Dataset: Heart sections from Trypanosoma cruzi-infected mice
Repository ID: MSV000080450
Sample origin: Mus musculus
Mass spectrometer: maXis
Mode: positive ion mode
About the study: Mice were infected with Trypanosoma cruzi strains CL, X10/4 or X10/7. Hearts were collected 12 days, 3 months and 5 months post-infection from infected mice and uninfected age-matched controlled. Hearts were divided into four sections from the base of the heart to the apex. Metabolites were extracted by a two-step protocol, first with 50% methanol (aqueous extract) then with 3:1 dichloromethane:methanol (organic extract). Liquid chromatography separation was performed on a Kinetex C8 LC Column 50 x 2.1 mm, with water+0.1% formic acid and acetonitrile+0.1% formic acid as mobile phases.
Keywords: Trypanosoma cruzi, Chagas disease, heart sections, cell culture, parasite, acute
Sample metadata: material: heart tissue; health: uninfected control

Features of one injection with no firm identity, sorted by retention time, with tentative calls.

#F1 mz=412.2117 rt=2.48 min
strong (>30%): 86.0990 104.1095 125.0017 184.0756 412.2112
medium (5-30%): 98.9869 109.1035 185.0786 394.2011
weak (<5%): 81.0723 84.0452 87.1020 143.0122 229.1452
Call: A weak lead: LPC 9:1;O, C17H34NO8P, [M+H]+. Confidence 0.74.
Peak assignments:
- 184.0756: C12H10NO+
- 394.2011: C17H33NO7P+ (loss of H2O)
- 412.2112: precursor

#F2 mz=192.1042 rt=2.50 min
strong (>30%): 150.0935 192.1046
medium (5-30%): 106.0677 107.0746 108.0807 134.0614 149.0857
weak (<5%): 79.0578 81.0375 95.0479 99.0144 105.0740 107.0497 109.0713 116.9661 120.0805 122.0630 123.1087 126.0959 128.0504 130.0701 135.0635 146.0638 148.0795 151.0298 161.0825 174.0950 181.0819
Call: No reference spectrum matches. Formula candidates: C8H18NO2S+ (score 0.57, explains 68%). The first would be C8H17NO2S as [M+H]+. Assuming C8H18NO2S+: assigned ions: 174.0950 C8H16NOS+, 150.0935 C6H16NOS+, 148.0795 C6H14NOS+, 146.0638 C6H12NOS+, 130.0701 C6H12NS+, 122.0630 C4H12NOS+, 120.0805 C8H10N+, 108.0807 C7H10N+, 106.0677 C4H12NS+, 105.0740 C5H13S+, 95.0479 C6H7O+. Mass differences fit C2H2O to 150.0935.

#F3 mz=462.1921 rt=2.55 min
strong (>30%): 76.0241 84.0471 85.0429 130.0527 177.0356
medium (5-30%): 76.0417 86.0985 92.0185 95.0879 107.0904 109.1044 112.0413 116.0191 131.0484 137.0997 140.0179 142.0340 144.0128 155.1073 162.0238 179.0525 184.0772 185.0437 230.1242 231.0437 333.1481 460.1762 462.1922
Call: Ion C19H32N3O8S+, likely [M+H]+ of C19H31N3O8S; structure open. Much of the strong signal is not assigned to this ion.

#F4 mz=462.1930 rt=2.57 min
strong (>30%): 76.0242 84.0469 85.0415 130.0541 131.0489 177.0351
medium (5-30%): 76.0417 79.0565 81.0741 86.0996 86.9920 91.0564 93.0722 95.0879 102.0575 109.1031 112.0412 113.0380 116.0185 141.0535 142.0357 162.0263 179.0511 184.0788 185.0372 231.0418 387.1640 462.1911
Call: Ion formula probably C19H32N3O8S+. A better scan would help confirm this. Much of the strong signal is not assigned to this ion.

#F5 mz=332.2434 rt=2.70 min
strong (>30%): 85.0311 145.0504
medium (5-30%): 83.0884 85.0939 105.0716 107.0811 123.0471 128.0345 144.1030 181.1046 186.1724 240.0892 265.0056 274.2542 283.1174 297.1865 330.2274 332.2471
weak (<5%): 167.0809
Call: Ion formula probably C17H34NO5+. A better scan would help confirm this. Much of the strong signal is not assigned to this ion.

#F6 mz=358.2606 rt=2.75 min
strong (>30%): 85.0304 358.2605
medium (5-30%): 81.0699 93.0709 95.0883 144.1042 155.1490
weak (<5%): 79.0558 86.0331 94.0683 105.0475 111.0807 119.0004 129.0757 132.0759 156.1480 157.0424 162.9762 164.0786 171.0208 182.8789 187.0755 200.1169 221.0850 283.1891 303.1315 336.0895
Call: Ion formula probably C19H36NO5+. A better scan would help confirm this. Much of the strong signal is not assigned to this ion.

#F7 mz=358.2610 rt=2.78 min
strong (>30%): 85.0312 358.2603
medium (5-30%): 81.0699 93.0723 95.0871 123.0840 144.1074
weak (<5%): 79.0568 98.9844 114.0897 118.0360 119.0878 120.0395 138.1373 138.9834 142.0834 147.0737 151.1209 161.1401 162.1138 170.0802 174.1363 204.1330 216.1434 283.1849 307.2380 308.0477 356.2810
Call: Composition C19H36NO5+; not identified further. A better scan would help confirm this. Much of the strong signal is not assigned to this ion.

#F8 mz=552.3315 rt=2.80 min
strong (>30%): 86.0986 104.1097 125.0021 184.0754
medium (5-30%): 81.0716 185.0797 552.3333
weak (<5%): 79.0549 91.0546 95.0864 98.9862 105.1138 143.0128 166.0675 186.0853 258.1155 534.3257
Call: A weak lead: PC 18:1;O, C26H50NO9P, [M+H]+. Confidence 0.74.
Peak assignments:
- 81.0716: C6H9+
- 552.3333: precursor

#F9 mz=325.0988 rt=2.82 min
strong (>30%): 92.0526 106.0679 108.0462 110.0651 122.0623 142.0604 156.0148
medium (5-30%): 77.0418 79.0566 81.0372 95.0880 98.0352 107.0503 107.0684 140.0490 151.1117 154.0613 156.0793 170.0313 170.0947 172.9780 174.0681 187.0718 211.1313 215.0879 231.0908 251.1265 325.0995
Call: Ion C13H17N4O4S+, likely [M+H]+ of C13H16N4O4S; structure open. Likely class: Benzene and substituted derivatives. A better scan would help confirm this. Confidence 0.81.
Candidates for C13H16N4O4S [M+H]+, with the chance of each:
- CCOc1ncnc(NS(=O)(=O)c2ccc(N)cc2)c1OC 0.10
- CCOc1cc(NS(=O)(=O)c2ccc(N)cc2)nc(OC)n1 (in silico) 0.04
- none of these 0.86
Peak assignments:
- 77.0418: C3H9S+
- 92.0526: C3H10NS+
- 98.0352: C3H4N3O+
- 106.0679: C4H12NS+
- 107.0503: C7H7O+
- 142.0604: C5H8N3O2+ (loss of C8H9NO2S)
- 151.1117: C10H15O+ (loss of C3H2N4O3S)
- 154.0613: C6H8N3O2+ (loss of C7H9NO2S)
- 156.0793: C11H10N+ (loss of C2H7N3O4S)
- 187.0718: C7H11N2O4+ (loss of C6H6N2S)
- 325.0995: precursor

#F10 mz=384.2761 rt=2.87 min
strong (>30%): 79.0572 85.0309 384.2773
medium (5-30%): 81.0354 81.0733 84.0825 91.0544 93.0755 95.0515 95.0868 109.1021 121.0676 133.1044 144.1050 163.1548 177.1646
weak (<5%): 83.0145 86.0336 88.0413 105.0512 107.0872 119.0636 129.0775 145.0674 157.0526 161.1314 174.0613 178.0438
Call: Composition C21H38NO5+; not identified further. A better scan would help confirm this. Much of the strong signal is not assigned to this ion.

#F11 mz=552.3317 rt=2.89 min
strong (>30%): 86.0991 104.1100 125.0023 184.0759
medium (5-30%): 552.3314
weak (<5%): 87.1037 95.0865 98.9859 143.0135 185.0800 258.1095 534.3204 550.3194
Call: A weak lead: PC 18:1;O, C26H50NO9P, [M+H]+. Confidence 0.75.
Peak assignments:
- 184.0759: C12H10NO+
- 552.3314: precursor

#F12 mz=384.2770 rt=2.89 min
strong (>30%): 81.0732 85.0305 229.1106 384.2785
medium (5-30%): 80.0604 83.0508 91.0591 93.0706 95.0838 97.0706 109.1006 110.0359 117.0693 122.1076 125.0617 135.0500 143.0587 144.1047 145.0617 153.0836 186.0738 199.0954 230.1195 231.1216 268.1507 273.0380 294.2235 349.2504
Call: Ion formula probably C21H38NO5+. A better scan would help confirm this. Much of the strong signal is not assigned to this ion.

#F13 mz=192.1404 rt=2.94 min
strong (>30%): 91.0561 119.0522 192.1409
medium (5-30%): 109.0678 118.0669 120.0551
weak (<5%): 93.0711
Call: Ion formula probably C12H18NO+. A better scan would help confirm this. Much of the strong signal is not assigned to this ion.

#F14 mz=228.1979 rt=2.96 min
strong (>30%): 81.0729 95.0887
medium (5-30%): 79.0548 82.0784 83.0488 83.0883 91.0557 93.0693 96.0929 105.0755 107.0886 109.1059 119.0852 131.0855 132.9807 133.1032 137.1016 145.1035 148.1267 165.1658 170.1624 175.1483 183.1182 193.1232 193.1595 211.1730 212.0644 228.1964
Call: Ion formula probably C13H26NO2+. Much of the strong signal is not assigned to this ion.

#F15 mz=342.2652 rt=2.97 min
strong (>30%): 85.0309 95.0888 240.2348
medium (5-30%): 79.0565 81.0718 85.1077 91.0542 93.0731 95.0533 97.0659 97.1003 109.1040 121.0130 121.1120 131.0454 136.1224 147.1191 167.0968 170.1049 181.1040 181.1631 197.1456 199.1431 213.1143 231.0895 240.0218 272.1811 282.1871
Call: Ion formula probably C19H36NO4+. Much of the strong signal is not assigned to this ion.

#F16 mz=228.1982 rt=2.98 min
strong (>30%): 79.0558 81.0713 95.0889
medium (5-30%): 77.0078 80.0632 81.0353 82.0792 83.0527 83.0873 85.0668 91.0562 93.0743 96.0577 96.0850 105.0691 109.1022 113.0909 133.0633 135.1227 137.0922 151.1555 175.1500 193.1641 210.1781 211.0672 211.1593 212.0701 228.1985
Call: Composition C13H26NO2+; not identified further. A better scan would help confirm this. Confidence 0.94.
Peak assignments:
- 79.0558: C6H7+ (loss of C7H19NO2)
- 81.0713: C6H9+ (loss of C7H17NO2)
- 105.0691: C8H9+ (loss of C5H17NO2)
- 109.1022: C8H13+ (loss of C5H13NO2)
- 175.1500: C13H19+ (loss of 2 H2O + NH3)
- 228.1985: precursor

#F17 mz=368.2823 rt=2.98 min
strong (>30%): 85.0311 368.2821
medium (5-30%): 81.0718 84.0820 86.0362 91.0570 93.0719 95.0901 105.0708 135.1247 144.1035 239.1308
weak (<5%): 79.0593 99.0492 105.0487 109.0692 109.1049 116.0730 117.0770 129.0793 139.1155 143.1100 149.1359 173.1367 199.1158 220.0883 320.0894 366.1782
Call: Composition C21H38NO4+; not identified further. A better scan would help confirm this. Much of the strong signal is not assigned to this ion.

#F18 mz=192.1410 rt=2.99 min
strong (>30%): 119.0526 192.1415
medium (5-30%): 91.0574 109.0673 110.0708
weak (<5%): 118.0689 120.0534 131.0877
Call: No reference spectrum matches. Formula candidates: C9H22NOS+ (score 0.46, explains 57%).

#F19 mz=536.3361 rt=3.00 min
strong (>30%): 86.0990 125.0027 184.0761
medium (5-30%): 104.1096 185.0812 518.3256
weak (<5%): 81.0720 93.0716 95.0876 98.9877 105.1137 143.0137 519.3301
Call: Ion C26H51NO8P+, likely [M+H]+ of C26H50NO8P; structure open. Likely class: Glycerophospholipids. Confidence 0.99.
Peak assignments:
- 184.0761: C12H10NO+
- 518.3256: C26H49NO7P+ (loss of H2O)
